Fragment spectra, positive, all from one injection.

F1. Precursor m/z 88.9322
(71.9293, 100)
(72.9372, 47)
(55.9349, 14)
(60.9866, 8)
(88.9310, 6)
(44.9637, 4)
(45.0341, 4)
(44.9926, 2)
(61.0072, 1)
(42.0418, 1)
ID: Likely inorganic or metal-containing ion. Estimated probability 0.80.

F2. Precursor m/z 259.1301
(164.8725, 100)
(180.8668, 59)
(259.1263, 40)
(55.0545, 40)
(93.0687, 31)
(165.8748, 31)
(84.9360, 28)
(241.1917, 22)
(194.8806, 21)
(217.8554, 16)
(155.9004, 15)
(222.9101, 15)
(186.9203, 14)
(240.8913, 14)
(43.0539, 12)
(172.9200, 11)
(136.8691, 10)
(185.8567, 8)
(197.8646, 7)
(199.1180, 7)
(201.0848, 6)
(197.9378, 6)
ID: By mass alone: 55.0545 C4H7+, 43.0539 C3H7+.

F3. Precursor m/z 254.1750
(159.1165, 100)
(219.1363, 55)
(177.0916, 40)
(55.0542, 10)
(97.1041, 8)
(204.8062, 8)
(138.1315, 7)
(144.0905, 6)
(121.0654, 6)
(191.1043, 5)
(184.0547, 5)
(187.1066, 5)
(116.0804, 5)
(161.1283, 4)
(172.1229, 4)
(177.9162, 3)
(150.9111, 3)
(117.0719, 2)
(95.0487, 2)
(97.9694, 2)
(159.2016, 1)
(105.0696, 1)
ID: Neutral losses: H2O + NH3 to 219.1363. By mass alone: 55.0542 C4H7+.

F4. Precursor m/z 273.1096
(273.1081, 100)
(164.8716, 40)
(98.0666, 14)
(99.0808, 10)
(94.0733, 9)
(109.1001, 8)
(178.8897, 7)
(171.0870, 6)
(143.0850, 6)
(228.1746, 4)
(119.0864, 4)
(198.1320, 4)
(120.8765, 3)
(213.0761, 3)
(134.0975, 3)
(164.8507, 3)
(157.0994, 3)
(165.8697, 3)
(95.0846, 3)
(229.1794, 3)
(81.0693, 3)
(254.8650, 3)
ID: By mass alone: 171.0870 C6H11N4O2+, 143.0850 C11H11+, 99.0808 C6H11O+, 81.0693 C6H9+.

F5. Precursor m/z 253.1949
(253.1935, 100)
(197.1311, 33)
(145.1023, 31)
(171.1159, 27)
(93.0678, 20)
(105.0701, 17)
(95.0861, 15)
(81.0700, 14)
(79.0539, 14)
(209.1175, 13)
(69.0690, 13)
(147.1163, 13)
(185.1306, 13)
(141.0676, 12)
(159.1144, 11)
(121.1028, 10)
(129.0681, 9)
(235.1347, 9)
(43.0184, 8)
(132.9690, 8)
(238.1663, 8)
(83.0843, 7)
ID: Best ion formula, uncertain: C19H25+.

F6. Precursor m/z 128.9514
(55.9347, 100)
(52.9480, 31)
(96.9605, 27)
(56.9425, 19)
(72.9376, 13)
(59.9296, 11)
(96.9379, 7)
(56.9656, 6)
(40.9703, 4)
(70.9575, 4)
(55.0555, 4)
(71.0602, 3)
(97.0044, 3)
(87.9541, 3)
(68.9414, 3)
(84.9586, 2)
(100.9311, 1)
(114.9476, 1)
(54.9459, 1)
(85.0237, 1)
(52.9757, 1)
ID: Likely inorganic or metal-containing ion. Estimated probability 0.80.

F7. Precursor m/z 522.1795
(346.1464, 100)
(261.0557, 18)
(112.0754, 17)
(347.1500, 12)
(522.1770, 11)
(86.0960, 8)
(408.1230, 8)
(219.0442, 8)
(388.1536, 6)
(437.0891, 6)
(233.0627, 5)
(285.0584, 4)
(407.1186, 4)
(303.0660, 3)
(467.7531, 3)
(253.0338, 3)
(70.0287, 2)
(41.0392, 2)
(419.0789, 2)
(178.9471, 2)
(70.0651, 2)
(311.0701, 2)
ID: Best ion formula, uncertain: C25H32NO9S+. Estimated probability 0.71.
Assigned peaks: 86.0960 = C5H12N+; 112.0754 = C6H10NO+; 233.0627 = C13H13O2S+; 346.1464 = C19H24NO3S+; 388.1536 = C24H22NO4+; 437.0891 = C20H21O9S+ (loss of C5H11N); 522.1770 = precursor

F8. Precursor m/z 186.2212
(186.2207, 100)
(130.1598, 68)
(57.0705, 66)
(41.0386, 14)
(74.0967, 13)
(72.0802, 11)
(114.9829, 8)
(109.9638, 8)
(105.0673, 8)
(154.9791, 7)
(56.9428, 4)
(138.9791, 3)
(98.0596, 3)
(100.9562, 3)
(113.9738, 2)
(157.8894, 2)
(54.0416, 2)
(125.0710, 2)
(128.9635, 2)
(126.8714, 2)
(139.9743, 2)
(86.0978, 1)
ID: Best ion formula, uncertain: C12H28N+. The call may need more than this one scan. Estimated probability 0.84.
Assigned peaks: 41.0386 = C3H5+; 57.0705 = C4H9+; 72.0802 = C4H10N+; 74.0967 = C4H12N+; 186.2207 = precursor

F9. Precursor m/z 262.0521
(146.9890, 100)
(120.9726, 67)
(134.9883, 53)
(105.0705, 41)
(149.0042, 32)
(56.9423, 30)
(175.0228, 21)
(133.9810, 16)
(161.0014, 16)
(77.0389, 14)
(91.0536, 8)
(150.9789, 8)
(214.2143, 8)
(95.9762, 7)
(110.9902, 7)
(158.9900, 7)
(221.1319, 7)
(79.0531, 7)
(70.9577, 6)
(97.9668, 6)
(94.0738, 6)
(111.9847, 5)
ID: Likely iron adduct ion: FeC12H16NO2+. Estimated probability 0.82.

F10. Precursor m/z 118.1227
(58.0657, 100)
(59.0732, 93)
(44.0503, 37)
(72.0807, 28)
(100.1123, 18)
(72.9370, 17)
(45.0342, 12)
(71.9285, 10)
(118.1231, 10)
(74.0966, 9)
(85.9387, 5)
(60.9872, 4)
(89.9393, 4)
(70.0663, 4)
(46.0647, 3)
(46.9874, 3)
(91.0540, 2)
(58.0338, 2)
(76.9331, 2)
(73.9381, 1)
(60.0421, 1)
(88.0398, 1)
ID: [M+H]+ of C6H15NO, probably N,N-Diethylethanolamine, CCN(CC)CCO. Class: Organonitrogen compounds. Estimated probability 0.79.
Assigned peaks: 44.0503 = C2H6N+ (loss of C4H10O); 45.0342 = C2H5O+ (loss of C4H11N); 58.0657 = C3H8N+ (loss of C3H8O); 72.0807 = C4H10N+ (loss of C2H6O); 74.0966 = C4H12N+ (loss of C2H4O); 100.1123 = C6H14N+ (loss of H2O); 118.1231 = precursor
Chance of each structure for C6H15NO [M+H]+: N,N-Diethylethanolamine, CCN(CC)CCO, p=79%; not listed, p=21%

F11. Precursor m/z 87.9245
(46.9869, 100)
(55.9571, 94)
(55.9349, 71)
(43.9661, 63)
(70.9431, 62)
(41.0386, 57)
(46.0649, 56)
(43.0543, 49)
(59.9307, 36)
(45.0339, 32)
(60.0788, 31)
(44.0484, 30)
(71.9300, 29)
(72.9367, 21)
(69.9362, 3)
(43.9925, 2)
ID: Likely inorganic or metal-containing ion. Estimated probability 0.80.

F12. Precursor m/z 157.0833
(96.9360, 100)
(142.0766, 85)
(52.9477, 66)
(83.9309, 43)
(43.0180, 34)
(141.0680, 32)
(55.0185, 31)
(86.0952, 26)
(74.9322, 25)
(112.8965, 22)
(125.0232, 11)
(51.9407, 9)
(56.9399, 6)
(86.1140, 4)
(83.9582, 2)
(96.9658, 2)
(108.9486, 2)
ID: Not annotated.

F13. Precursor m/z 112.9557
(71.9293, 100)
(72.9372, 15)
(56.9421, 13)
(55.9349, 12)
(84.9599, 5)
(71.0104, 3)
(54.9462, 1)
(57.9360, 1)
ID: Likely inorganic or metal-containing ion. Estimated probability 0.80.

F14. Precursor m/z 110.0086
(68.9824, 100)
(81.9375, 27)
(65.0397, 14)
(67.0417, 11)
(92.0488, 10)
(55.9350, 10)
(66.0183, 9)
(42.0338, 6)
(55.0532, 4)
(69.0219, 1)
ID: Likely inorganic or metal-containing ion. Estimated probability 0.80.

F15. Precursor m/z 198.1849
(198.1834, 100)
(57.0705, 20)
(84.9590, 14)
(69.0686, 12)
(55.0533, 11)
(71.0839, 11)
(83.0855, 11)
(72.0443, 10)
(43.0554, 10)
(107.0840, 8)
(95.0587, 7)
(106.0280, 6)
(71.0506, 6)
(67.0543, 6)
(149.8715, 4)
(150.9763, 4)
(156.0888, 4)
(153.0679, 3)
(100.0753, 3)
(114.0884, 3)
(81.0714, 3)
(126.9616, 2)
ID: The ion is C12H24NO+.

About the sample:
Source: Homo sapiens
Instrument: 6545 Q-TOF LC/MS
Project: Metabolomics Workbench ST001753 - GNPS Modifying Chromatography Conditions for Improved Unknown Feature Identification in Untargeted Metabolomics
